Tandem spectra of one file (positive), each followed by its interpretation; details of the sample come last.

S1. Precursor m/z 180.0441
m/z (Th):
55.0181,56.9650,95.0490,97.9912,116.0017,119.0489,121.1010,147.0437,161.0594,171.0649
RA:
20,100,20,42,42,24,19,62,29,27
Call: By mass alone: 55.0181 C3H3O+. Retention 239 s.

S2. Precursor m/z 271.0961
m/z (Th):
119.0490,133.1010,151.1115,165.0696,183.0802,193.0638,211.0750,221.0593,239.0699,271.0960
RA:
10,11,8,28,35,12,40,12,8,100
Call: Tentatively COc1cc(C=Cc2ccc(O)c(C=O)c2)ccc1O or a related isomer (C16H14O4, [M+H]+). Estimated probability 0.51. Retention 240 s.
Structure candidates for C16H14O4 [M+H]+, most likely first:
- 0.12 COc1cc(C=Cc2ccc(O)c(C=O)c2)ccc1O
- 0.05 COc1cc(C=Cc2ccc(O)cc2)cc(C=O)c1O (in silico)
- 0.83 none of these
Peaks:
- 119.0490 C8H7O+ (loss of C8H8O3)
- 165.0696 C13H9+ (loss of C3H6O4)
- 183.0802 C13H11O+ (loss of C3H4O3)
- 193.0638 C14H9O+ (loss of C2H6O3)
- 211.0750 C14H11O2+ (loss of C2H4O2)
- 221.0593 C15H9O2+ (loss of CH6O2)
- 239.0699 C15H11O3+ (loss of CH4O)
- 271.0960 precursor

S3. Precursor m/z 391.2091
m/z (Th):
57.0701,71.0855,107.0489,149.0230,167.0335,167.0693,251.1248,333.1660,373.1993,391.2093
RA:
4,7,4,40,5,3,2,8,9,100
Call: Ion formula probably C20H32NaO6+. Estimated probability 0.67. Retention 242 s.
Peaks:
- 57.0701 C4H9+
- 71.0855 C5H11+
- 107.0489 C7H7O+
- 149.0230 C8H5O3+
- 167.0335 C8H7O4+
- 167.0693 C9H11O3+
- 251.1248 C12H20NaO4+ (loss of C8H12O2)
- 333.1660 C17H26NaO5+ (loss of C3H6O)
- 391.2093 precursor

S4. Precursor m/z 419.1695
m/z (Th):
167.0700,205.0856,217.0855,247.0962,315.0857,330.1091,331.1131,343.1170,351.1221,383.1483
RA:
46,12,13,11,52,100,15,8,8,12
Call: [M+H]+ of C22H26O8; probably syringaresinol, COc1cc(C2OCC3C(c4cc(OC)c(O)c(OC)c4)OCC23)cc(OC)c1O or a near isomer. Estimated probability 0.80. Retention 242 s.
Structure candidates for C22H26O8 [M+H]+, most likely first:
- 0.34 syringaresinol, COc1cc(C2OCC3C(c4cc(OC)c(O)c(OC)c4)OCC23)cc(OC)c1O
- 0.66 none of these
Peaks:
- 167.0700 C9H11O3+
- 205.0856 C12H13O3+
- 217.0855 C13H13O3+
- 247.0962 C14H15O4+ (loss of C8H12O4)
- 315.0857 C17H15O6+ (loss of C5H12O2)
- 330.1091 C18H18O6+•
- 343.1170 C19H19O6+ (loss of C3H8O2)
- 351.1221 C21H19O5+ (loss of CH8O3)
- 383.1483 C22H23O6+ (loss of 2 H2O)

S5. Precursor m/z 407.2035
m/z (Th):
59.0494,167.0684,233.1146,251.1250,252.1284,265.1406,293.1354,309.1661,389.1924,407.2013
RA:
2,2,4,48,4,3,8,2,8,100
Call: Ion formula probably C20H32NaO7+. This scan alone may not settle the call. Estimated probability 0.79. Retention 243 s.
Peaks:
- 59.0494 C3H7O+
- 167.0684 C7H12NaO3+
- 233.1146 C12H18NaO3+ (loss of C8H14O4)
- 251.1250 C12H20NaO4+ (loss of C8H12O3)
- 265.1406 C13H22NaO4+ (loss of C7H10O3)
- 293.1354 C14H22NaO5+ (loss of C6H10O2)
- 309.1661 C15H26NaO5+ (loss of C5H6O2)
- 389.1924 C20H30NaO6+ (loss of H2O)
- 407.2013 precursor

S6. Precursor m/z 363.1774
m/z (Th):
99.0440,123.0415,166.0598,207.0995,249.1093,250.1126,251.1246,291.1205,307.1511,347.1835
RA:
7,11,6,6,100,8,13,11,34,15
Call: Ion formula probably C18H28NaO6+. Estimated probability 0.59. Retention 244 s.
Peaks:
- 99.0440 C5H7O2+
- 123.0415 C5H8NaO2+
- 207.0995 C10H16NaO3+ (loss of C8H12O3)
- 249.1093 C12H18NaO4+ (loss of C6H10O2)
- 251.1246 C12H20NaO4+ (loss of C6H8O2)
- 291.1205 C14H20NaO5+ (loss of C4H8O)
- 307.1511 C15H24NaO5+ (loss of C3H4O)

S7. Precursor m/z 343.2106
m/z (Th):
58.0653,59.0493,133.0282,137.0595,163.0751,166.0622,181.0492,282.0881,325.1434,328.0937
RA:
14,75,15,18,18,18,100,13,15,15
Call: Likely metal adduct ion. Estimated probability 0.51. Retention 244 s.

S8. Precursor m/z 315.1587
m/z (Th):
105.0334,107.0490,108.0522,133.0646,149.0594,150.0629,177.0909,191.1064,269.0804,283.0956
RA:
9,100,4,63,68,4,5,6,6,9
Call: [M+H]+ of C19H22O4; probably Platyphyllonol, O=C(CCc1ccc(O)cc1)CC(O)CCc1ccc(O)cc1 or a near isomer. Likely class: Diarylheptanoids. Estimated probability 0.83. Retention 247 s.
Structure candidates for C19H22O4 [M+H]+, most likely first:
- 0.18 Platyphyllonol, O=C(CCc1ccc(O)cc1)CC(O)CCc1ccc(O)cc1
- 0.82 none of these
Peaks:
- 105.0334 C7H5O+
- 107.0490 C7H7O+
- 133.0646 C9H9O+ (loss of C10H14O3)
- 149.0594 C9H9O2+ (loss of C10H14O2)
- 177.0909 C11H13O2+ (loss of C8H10O2)
- 191.1064 C12H15O2+ (loss of C7H8O2)

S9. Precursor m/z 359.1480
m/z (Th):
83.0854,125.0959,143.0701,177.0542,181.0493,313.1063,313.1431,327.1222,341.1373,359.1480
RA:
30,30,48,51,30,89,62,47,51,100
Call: Tentatively COc1cc(-c2cc3cc(CCCO)cc(OC)c3o2)cc(OC)c1O or a related isomer (C20H22O6, [M+H]+). Estimated probability 0.51. Retention 248 s.
Structure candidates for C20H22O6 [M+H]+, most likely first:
- 0.39 COc1cc(-c2cc3cc(CCCO)cc(OC)c3o2)cc(OC)c1O
- 0.61 none of these
Peaks:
- 83.0854 C6H11+
- 125.0959 C8H13O+
- 143.0701 C7H11O3+
- 177.0542 C10H9O3+ (loss of C10H14O3)
- 181.0493 C9H9O4+ (loss of C11H14O2)
- 313.1063 C18H17O5+ (loss of C2H6O)
- 313.1431 C19H21O4+ (loss of CH2O2)
- 327.1222 C19H19O5+ (loss of CH4O)
- 341.1373 C20H21O5+ (loss of H2O)
- 359.1480 precursor

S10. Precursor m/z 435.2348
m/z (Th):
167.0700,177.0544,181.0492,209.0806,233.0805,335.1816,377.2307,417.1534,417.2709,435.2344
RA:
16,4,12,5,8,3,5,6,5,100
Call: Ion formula probably C22H36NaO7+. Estimated probability 0.56. Retention 249 s.
Peaks:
- 167.0700 C9H11O3+
- 177.0544 C10H9O3+
- 181.0492 C9H9O4+
- 209.0806 C11H13O4+
- 233.0805 C13H13O4+
- 335.1816 C17H28NaO5+ (loss of C5H8O2)
- 377.2307 C22H33O5+ (loss of H3NaO2)
- 435.2344 precursor

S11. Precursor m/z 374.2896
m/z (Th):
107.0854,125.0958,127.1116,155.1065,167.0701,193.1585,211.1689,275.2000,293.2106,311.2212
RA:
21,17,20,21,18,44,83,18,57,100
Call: The ion is C20H40NO5+. This scan alone may not settle the call. Estimated probability 0.91. Retention 250 s.
Peaks:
- 107.0854 C8H11+
- 125.0958 C8H13O+
- 127.1116 C8H15O+
- 155.1065 C9H15O2+
- 167.0701 C9H11O3+
- 193.1585 C13H21O+ (loss of C7H19NO4)
- 211.1689 C13H23O2+ (loss of C7H17NO3)
- 275.2000 C18H27O2+ (loss of C2H13NO3)
- 293.2106 C18H29O3+ (loss of C2H11NO2)
- 311.2212 C18H31O4+ (loss of C2H9NO)

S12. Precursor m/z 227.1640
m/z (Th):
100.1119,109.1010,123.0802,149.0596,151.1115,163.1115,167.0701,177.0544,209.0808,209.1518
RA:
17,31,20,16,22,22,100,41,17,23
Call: Ion C13H23O3+, likely [M+H]+ of C13H22O3; structure open. Estimated probability 0.92. Retention 251 s.
Peaks:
- 109.1010 C8H13+ (loss of C5H10O3)
- 123.0802 C8H11O+ (loss of C5H12O2)
- 151.1115 C10H15O+ (loss of C3H8O2)
- 163.1115 C11H15O+ (loss of C2H8O2)

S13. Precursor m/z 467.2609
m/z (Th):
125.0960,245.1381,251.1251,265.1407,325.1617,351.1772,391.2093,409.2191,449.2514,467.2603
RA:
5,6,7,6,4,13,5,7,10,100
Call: Ion C23H40NaO8+, likely [M+Na]+ of C23H40O8; structure open. Estimated probability 0.77. Retention 252 s.
Peaks:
- 125.0960 C8H13O+
- 245.1381 C12H21O5+
- 251.1251 C12H20NaO4+
- 265.1407 C13H22NaO4+
- 325.1617 C15H26NaO6+ (loss of C8H14O2)
- 351.1772 C17H28NaO6+ (loss of C6H12O2)
- 391.2093 C20H32NaO6+ (loss of C3H8O2)
- 409.2191 C20H34NaO7+ (loss of C3H6O)
- 449.2514 C23H38NaO7+ (loss of H2O)
- 467.2603 precursor

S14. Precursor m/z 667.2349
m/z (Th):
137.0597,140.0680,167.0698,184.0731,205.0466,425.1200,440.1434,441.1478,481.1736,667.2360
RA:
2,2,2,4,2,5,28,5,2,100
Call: Tentatively COc1cc(C(O)C(CO)Oc2c(OC)cc(C3OCC4C(c5cc(OC)c(O)c(OC)c5)OCC34)cc2OC)cc(OC)c1O or a related isomer (C33H40O13, [M+Na]+). Likely class: Furanoid lignans. Estimated probability 0.52. Retention 254 s.
Structure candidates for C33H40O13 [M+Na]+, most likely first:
- 0.32 COc1cc(C(O)C(CO)Oc2c(OC)cc(C3OCC4C(c5cc(OC)c(O)c(OC)c5)OCC34)cc2OC)cc(OC)c1O
- 0.21 COc1cc(C2OCC3C(c4cc(OC)c(OC(CO)C(O)c5ccc(OC)c(O)c5OC)c(OC)c4)OCC23)cc(OC)c1O
- 0.47 none of these
Peaks:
- 137.0597 C8H9O2+
- 167.0698 C9H11O3+
- 184.0731 C9H12O4+•
- 205.0466 C9H10NaO4+
- 425.1200 C21H22NaO8+
- 440.1434 C22H25NaO8+•
- 667.2360 precursor

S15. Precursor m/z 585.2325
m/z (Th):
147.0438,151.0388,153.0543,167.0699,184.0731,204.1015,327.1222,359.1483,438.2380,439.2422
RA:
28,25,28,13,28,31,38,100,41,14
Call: Ion C31H37O11+, likely [M+H]+ of C31H36O11; structure open. Estimated probability 0.80. Retention 255 s.
Structure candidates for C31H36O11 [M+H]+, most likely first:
- 0.17 COc1cc(C(=O)C(CO)Oc2c(OC)cc(C3Oc4c(OC)cc(CCCO)cc4C3CO)cc2OC)ccc1O (in silico)
- 0.03 COC1=CC2(C=C(OC)C1=O)C(CO)C(c1ccc(O)c(OC)c1)OC2C(CO)Oc1ccc(C=CCO)cc1OC
- 0.80 none of these
Peaks:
- 147.0438 C9H7O2+
- 151.0388 C8H7O3+
- 153.0543 C8H9O3+
- 167.0699 C9H11O3+
- 184.0731 C9H12O4+•
- 327.1222 C19H19O5+
- 359.1483 C20H23O6+
- 438.2380 C27H34O5+•

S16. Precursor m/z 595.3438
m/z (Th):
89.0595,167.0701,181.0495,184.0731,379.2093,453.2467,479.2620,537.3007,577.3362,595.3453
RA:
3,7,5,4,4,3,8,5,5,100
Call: Tentative formulas, best first: C30H52NaO10+, score 0.83. Top candidate: [M+Na]+ of C30H52O10. Assuming C30H52NaO10+: fragment formulas: 537.3007 C27H46NaO9+, 479.2620 C24H40NaO8+, 379.2093 C19H32NaO6+, 181.0495 C9H9O4+, 167.0701 C9H11O3+, 89.0595 C4H9O2+. Retention 255 s.

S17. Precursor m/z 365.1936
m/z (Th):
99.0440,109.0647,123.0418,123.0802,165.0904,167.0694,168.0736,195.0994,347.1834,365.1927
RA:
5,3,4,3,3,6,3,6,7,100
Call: Ion formula probably C18H30NaO6+. This scan alone may not settle the call. Estimated probability 0.73. Retention 255 s.
Peaks:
- 99.0440 C5H7O2+
- 109.0647 C7H9O+
- 123.0418 C5H8NaO2+
- 123.0802 C8H11O+
- 165.0904 C10H13O2+
- 167.0694 C9H11O3+ (loss of C9H19NaO3)
- 195.0994 C9H16NaO3+ (loss of C9H14O3)
- 347.1834 C18H28NaO5+ (loss of H2O)
- 365.1927 precursor

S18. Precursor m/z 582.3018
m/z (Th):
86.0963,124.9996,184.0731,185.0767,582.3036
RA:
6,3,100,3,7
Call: By mass alone: 86.0963 C5H12N+. Tentative formulas, best first: C31H45NNaO8+, score 0.11. Retention 256 s.

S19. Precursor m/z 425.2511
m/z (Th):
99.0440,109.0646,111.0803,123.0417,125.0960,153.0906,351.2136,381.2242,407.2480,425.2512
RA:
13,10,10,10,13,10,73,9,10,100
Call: By mass alone: 125.0960 C8H13O+, 111.0803 C7H11O+, 109.0646 C7H9O+, 99.0440 C5H7O2+. Retention 257 s.

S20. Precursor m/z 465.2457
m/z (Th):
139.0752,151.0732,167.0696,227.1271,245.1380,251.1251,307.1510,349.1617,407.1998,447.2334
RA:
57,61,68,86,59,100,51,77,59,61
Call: By mass alone: 139.0752 C8H11O2+. Tentative formulas, best first: C23H38NaO8+, score 0.18. Retention 258 s.

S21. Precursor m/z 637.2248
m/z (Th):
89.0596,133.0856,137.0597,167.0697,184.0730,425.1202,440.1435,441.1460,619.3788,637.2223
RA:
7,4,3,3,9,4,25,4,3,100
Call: By mass alone: 137.0597 C8H9O2+, 133.0856 C6H13O3+, 89.0596 C4H9O2+. Often a marker: 133.0856 (polyethylene glycol unit), 89.0596 (polyethylene glycol unit); isomers are possible. Retention 258 s.

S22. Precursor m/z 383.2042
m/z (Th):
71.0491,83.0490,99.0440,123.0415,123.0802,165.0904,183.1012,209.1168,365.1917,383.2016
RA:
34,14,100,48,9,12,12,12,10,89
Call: Ion formula probably C18H32NaO7+. Another ion of the same compound would help confirm this. Estimated probability 0.68. Retention 259 s.
Peaks:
- 71.0491 C4H7O+
- 83.0490 C5H7O+
- 99.0440 C5H7O2+
- 123.0415 C5H8NaO2+
- 123.0802 C8H11O+
- 165.0904 C10H13O2+
- 183.1012 C10H15O3+
- 209.1168 C12H17O3+ (loss of C6H15NaO4)
- 365.1917 C18H30NaO6+ (loss of H2O)
- 383.2016 precursor

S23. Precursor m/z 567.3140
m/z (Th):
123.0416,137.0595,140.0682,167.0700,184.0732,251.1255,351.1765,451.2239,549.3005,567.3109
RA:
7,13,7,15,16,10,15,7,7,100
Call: Tentative formulas, best first: C29H44N4NaO6+, score 0.10. Retention 260 s.

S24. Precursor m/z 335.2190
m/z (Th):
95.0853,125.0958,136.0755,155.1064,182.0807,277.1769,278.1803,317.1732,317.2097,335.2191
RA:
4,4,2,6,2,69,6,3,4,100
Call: Ion formula probably C18H32NaO4+. The call may need more than this one scan. Estimated probability 0.67. Retention 260 s.
Peaks:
- 95.0853 C7H11+
- 125.0958 C8H13O+
- 155.1064 C9H15O2+ (loss of C9H17NaO2)
- 277.1769 C15H26NaO3+ (loss of C3H6O)
- 335.2191 precursor

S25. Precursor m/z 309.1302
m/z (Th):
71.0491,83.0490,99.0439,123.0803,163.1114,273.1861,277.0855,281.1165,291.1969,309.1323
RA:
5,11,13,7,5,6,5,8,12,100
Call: By mass alone: 163.1114 C11H15O+, 123.0803 C8H11O+, 99.0439 C5H7O2+, 83.0490 C5H7O+, 71.0491 C4H7O+. Retention 261 s.

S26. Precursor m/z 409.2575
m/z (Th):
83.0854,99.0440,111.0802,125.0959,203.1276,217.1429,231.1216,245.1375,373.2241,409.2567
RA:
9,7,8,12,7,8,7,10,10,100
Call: By mass alone: 125.0959 C8H13O+, 111.0802 C7H11O+, 99.0440 C5H7O2+, 83.0854 C6H11+. Retention 261 s.

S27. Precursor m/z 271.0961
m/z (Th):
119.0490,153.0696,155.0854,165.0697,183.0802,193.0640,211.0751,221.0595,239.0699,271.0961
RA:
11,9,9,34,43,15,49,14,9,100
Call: Tentatively COc1cc(C=Cc2ccc(O)c(C=O)c2)ccc1O or a related isomer (C16H14O4, [M+H]+). Likely class: Stilbenes. Estimated probability 0.51. Retention 261 s.
Structure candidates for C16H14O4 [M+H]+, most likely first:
- 0.12 COc1cc(C=Cc2ccc(O)c(C=O)c2)ccc1O
- 0.05 COc1cc(C=Cc2ccc(O)cc2)cc(C=O)c1O (in silico)
- 0.83 none of these
Peaks:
- 119.0490 C8H7O+ (loss of C8H8O3)
- 153.0696 C12H9+ (loss of C4H6O4)
- 155.0854 C12H11+ (loss of C4H4O4)
- 165.0697 C13H9+ (loss of C3H6O4)
- 183.0802 C13H11O+ (loss of C3H4O3)
- 193.0640 C14H9O+ (loss of C2H6O3)
- 211.0751 C14H11O2+ (loss of C2H4O2)
- 221.0595 C15H9O2+ (loss of CH6O2)
- 239.0699 C15H11O3+ (loss of CH4O)
- 271.0961 precursor

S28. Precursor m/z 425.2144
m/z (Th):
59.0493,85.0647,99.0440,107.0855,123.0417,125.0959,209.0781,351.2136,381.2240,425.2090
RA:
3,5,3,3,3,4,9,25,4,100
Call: Losses from the precursor: CO2 to 381.2240, C2H2O3 to 351.2136. By mass alone: 125.0959 C8H13O+, 107.0855 C8H11+, 99.0440 C5H7O2+, 85.0647 C5H9O+, 59.0493 C3H7O+. Tentative formulas, best first: C20H34NaO8+, score 0.12. Retention 262 s.

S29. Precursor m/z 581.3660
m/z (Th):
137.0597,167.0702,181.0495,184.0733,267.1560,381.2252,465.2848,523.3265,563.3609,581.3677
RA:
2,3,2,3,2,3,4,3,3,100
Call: By mass alone: 167.0702 C9H11O3+, 137.0597 C8H9O2+. Retention 262 s.

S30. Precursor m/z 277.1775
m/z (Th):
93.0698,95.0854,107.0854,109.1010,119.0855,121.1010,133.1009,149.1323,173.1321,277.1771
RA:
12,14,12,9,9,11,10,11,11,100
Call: Ion formula probably C15H26NaO3+. Estimated probability 0.59. Retention 262 s.
Peaks:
- 93.0698 C7H9+ (loss of C8H17NaO3)
- 95.0854 C7H11+ (loss of C8H15NaO3)
- 107.0854 C8H11+ (loss of C7H15NaO3)
- 109.1010 C8H13+ (loss of C7H13NaO3)
- 119.0855 C9H11+ (loss of C6H15NaO3)
- 121.1010 C9H13+ (loss of C6H13NaO3)
- 133.1009 C10H13+ (loss of C5H13NaO3)
- 149.1323 C11H17+ (loss of C4H9NaO3)
- 173.1321 C13H17+ (loss of C2H9NaO3)
- 277.1771 precursor

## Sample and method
Source given for the study: built environment
Acquired on: Q Exactive
Study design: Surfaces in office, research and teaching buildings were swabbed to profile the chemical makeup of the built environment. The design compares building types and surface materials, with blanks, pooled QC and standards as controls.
This injection: method: C18 positive ESI Q Exactive Plus; surface location: floor_by_exit; setting: office building; material: cloth surface swab; extract: 50% ethanol
Data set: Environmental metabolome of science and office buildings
Keywords: built environment
